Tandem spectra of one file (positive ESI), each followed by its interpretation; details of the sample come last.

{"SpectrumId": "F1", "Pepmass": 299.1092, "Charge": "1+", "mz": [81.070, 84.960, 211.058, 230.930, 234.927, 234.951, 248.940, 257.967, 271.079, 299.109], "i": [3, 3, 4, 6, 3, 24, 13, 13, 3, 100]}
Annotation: Precursor loses C2H4 to 271.079. Low-mass fragments fit 81.070 C6H9+. Retention time: 3.9 min.

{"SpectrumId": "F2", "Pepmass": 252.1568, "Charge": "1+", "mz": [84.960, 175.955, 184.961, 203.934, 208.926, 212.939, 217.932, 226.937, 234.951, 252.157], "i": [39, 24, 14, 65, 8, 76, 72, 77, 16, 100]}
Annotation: Tentative composition C12H23NNaO3+. This ion alone may not settle the call. Much of the strong signal is not assigned to this ion. Retention time: 4.0 min.

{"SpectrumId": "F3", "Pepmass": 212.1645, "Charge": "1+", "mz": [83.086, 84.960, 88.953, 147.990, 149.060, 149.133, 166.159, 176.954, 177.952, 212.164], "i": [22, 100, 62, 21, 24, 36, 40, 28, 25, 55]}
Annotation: Tentative composition C12H22NO2+. Much of the strong signal is not assigned to this ion. Retention time: 4.0 min.

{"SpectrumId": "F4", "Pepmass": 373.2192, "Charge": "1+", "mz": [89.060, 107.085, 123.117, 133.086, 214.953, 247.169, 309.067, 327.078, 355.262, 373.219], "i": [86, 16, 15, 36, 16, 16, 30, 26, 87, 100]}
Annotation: Low-mass fragments fit 133.086 C6H13O3+, 123.117 C9H15+, 107.085 C8H11+, 89.060 C4H9O2+. Possible markers: 133.086 (polyethylene glycol unit), 89.060 (polyethylene glycol unit). Retention time: 4.0 min.

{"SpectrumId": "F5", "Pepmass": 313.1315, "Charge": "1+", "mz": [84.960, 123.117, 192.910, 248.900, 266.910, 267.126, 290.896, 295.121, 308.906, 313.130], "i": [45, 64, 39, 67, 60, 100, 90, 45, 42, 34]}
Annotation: Tentative composition C15H22ClN2O3+. Much of the strong signal is not assigned to this ion. Retention time: 4.1 min.

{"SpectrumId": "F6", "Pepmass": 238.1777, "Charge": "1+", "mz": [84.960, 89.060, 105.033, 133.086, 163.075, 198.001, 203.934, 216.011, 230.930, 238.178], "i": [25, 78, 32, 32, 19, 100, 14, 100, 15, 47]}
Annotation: Ion formula C12H25NNaO2+; adduct and structure open. This ion alone may not settle the call. Much of the strong signal is not assigned to this ion. Retention time: 4.1 min.

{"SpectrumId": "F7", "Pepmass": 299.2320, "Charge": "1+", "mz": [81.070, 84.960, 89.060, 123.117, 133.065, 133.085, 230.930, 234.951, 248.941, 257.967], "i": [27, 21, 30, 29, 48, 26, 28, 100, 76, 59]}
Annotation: Tentative composition C16H31N2O3+. A better scan would help confirm this. Much of the strong signal is not assigned to this ion. Retention time: 4.1 min.

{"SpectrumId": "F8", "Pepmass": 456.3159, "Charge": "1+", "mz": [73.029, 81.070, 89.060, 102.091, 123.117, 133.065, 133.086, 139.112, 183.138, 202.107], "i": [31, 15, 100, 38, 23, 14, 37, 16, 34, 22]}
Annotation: Tentative composition C21H46NO9+. A better scan would help confirm this. Retention time: 4.1 min.
Assigned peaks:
  73.029 = C3H5O2+
  81.070 = C6H9+
  89.060 = C4H9O2+
  123.117 = C9H15+
  133.065 = C9H9O+
  133.086 = C6H13O3+
  139.112 = C9H15O+
  183.138 = C11H19O2+
  202.107 = C9H16NO4+

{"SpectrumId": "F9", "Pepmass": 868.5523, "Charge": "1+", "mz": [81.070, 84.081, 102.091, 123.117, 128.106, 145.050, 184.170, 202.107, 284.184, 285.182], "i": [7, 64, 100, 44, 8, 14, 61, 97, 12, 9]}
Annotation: Low-mass fragments fit 145.050 C6H9O4+, 123.117 C9H15+, 102.091 C5H12NO+, 84.081 C5H10N+, 81.070 C6H9+. Possible markers: 84.081 (lysine or pipecolate immonium). Retention time: 4.1 min.

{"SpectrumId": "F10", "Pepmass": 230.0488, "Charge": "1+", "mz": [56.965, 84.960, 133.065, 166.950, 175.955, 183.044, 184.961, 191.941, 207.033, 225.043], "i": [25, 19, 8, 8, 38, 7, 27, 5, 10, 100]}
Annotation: Likely inorganic or metal-containing ion. Retention time: 4.1 min.

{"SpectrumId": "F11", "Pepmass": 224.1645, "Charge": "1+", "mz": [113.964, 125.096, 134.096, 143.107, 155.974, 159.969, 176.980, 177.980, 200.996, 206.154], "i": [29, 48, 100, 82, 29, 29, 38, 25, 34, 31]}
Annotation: Likely formula C13H21NO2 ([M+H]+, ion C13H22NO2+). Retention time: 4.2 min.

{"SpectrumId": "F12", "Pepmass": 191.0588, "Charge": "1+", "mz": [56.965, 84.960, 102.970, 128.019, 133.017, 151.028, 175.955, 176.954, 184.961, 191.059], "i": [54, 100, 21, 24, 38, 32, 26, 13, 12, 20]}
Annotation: Probably not a sample metabolite as such: calcium adduct ion, CaC6H15O4+. Retention time: 4.2 min.

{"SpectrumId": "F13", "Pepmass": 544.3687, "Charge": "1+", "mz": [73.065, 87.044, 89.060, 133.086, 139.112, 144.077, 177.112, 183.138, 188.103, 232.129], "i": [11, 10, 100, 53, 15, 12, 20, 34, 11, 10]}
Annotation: Likely formula C25H50O11 ([M+NH4]+, ion C25H54NO11+). A better scan would help confirm this. Retention time: 4.2 min.
Possible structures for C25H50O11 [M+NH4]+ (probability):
  O=C(CCCCCCCCO)OCCOCCOCCOCCOCCOCCOCCOCCO (in silico): 0.15
  other: 0.85
Assigned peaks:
  73.065 = C4H9O+
  87.044 = C4H7O2+
  89.060 = C4H9O2+
  133.086 = C6H13O3+
  139.112 = C9H15O+
  177.112 = C8H17O4+
  183.138 = C11H19O2+

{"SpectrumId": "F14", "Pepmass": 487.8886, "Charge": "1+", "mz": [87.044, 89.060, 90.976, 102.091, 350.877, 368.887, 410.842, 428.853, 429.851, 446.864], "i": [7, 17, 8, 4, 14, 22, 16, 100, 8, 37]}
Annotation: Likely inorganic or metal-containing ion. Retention time: 4.2 min.

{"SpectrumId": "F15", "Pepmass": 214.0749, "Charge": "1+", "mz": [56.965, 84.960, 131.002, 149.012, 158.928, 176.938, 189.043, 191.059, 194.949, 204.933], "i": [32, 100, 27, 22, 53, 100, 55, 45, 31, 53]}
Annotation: Probably not a sample metabolite as such: calcium adduct ion, CaC8H16NO3+. Retention time: 4.3 min.

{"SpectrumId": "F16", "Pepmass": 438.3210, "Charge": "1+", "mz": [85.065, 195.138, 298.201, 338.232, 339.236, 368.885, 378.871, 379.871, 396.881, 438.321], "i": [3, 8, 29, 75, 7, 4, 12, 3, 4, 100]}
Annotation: Ranked ion formulas (unconfirmed): C25H44NO5+ (score 0.44, explains 67%). Retention time: 4.4 min.

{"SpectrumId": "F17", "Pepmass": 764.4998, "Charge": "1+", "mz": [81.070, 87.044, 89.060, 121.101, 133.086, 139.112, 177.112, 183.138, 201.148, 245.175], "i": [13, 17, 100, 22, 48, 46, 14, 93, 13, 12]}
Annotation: Likely formula C35H70O16 ([M+NH4]+, ion C35H74NO16+). Retention time: 4.4 min.
Assigned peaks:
  81.070 = C6H9+
  87.044 = C4H7O2+
  89.060 = C4H9O2+
  121.101 = C9H13+
  133.086 = C6H13O3+
  139.112 = C9H15O+
  177.112 = C8H17O4+
  183.138 = C11H19O2+
  201.148 = C11H21O3+
  245.175 = C13H25O4+

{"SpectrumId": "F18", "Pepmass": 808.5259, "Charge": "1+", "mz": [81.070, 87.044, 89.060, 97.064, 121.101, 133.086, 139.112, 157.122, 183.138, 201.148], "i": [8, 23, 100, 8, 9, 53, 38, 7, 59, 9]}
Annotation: Likely formula C37H74O17 ([M+NH4]+, ion C37H78NO17+). Retention time: 4.4 min.
Assigned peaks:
  81.070 = C6H9+
  87.044 = C4H7O2+
  89.060 = C4H9O2+
  97.064 = C6H9O+
  121.101 = C9H13+
  133.086 = C6H13O3+
  139.112 = C9H15O+
  157.122 = C9H17O2+
  183.138 = C11H19O2+
  201.148 = C11H21O3+

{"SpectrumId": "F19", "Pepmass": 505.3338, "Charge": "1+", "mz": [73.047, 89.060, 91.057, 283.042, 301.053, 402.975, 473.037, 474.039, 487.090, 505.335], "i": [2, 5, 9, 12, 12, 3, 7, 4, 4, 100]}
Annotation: Low-mass fragments fit 89.060 C4H9O2+. Possible markers: 89.060 (polyethylene glycol unit). Retention time: 4.6 min.

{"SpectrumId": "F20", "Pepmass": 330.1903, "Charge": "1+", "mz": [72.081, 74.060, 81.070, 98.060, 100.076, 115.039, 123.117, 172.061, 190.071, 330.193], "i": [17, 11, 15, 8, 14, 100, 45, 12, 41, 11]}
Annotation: Tentative composition C16H28NO6+. Retention time: 4.6 min.
Assigned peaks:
  72.081 = C4H10N+
  74.060 = C3H8NO+
  81.070 = C6H9+
  98.060 = C5H8NO+
  100.076 = C5H10NO+
  115.039 = C5H7O3+
  123.117 = C9H15+
  172.061 = C7H10NO4+
  190.071 = C7H12NO5+
  330.193 = C16H28NO6+ precursor

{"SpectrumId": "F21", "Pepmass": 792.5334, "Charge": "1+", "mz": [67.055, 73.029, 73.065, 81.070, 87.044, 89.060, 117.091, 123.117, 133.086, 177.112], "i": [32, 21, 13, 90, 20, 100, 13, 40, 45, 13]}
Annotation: Low-mass fragments fit 133.086 C6H13O3+, 123.117 C9H15+, 117.091 C6H13O2+, 89.060 C4H9O2+, 87.044 C4H7O2+, 81.070 C6H9+, 73.065 C4H9O+, 73.029 C3H5O2+, 67.055 C5H7+. Possible markers: 133.086 (polyethylene glycol unit), 89.060 (polyethylene glycol unit). Retention time: 4.7 min.

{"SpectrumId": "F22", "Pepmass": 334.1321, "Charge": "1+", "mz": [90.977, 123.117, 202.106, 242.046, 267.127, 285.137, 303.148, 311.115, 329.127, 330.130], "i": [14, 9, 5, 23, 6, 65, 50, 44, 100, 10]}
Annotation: Likely metal adduct ion. Retention time: 4.7 min.

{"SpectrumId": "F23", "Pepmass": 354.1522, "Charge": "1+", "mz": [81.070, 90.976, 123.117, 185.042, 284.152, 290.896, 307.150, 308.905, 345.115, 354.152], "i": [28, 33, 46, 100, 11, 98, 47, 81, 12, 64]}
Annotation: Low-mass fragments fit 123.117 C9H15+, 81.070 C6H9+. Retention time: 4.8 min.

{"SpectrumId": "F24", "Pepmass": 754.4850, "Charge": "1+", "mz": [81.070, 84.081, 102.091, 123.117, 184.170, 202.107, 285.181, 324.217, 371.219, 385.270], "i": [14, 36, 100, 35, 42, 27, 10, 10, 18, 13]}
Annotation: Low-mass fragments fit 123.117 C9H15+, 102.091 C5H12NO+, 84.081 C5H10N+, 81.070 C6H9+. Possible markers: 84.081 (lysine or pipecolate immonium). Ranked ion formulas (unconfirmed): C39H68N3O11+ (score 0.23, explains 100%). Retention time: 4.8 min.

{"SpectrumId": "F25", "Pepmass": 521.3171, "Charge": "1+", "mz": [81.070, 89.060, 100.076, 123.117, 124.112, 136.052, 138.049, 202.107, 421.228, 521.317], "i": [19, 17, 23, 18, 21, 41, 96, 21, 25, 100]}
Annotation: Low-mass fragments fit 124.112 C8H14N+, 123.117 C9H15+, 100.076 C5H10NO+, 89.060 C4H9O2+, 81.070 C6H9+. Possible markers: 89.060 (polyethylene glycol unit). Retention time: 4.8 min.

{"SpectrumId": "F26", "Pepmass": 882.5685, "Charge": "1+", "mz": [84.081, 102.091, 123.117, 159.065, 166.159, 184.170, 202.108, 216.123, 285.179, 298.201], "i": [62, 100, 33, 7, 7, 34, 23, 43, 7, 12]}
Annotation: Low-mass fragments fit 166.159 C11H20N+, 123.117 C9H15+, 102.091 C5H12NO+, 84.081 C5H10N+. Possible markers: 84.081 (lysine or pipecolate immonium). Retention time: 4.9 min.

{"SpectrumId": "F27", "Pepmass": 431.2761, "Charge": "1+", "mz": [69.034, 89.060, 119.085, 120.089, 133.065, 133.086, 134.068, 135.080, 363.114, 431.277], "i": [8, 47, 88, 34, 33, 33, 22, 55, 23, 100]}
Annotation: Tentative composition C24H40NaO5+. A better scan would help confirm this. Retention time: 5.0 min.
Assigned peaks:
  69.034 = C4H5O+
  119.085 = C9H11+
  133.065 = C9H9O+
  135.080 = C9H11O+
  431.277 = C24H40NaO5+ precursor

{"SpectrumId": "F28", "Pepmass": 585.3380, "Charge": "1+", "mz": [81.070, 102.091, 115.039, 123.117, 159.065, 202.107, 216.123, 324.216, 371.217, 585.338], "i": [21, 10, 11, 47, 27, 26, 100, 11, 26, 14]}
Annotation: Tentative composition C29H49N2O10+. Retention time: 5.0 min.
Assigned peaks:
  81.070 = C6H9+
  102.091 = C5H12NO+
  115.039 = C5H7O3+
  123.117 = C9H15+
  159.065 = C7H11O4+
  202.107 = C9H16NO4+
  216.123 = C10H18NO4+
  324.216 = C18H30NO4+
  371.217 = C18H31N2O6+
  585.338 = C29H49N2O10+ precursor

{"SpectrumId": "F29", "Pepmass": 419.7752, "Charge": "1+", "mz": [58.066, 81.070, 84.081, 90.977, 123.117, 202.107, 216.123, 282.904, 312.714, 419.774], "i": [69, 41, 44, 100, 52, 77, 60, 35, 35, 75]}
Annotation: Low-mass fragments fit 123.117 C9H15+, 84.081 C5H10N+, 81.070 C6H9+, 58.066 C3H8N+. Possible markers: 84.081 (lysine or pipecolate immonium). Retention time: 5.1 min.

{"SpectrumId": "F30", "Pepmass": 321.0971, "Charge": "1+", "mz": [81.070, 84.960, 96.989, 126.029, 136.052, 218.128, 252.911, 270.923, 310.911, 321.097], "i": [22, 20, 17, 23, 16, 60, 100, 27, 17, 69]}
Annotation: Low-mass fragments fit 81.070 C6H9+. Retention time: 5.1 min.

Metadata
Mass spectrometer: Q Exactive
Study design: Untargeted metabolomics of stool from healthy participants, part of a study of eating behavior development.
Method: C18 RP-UHPLC, Q Exactive, positive mode
Run type: blank
Dataset: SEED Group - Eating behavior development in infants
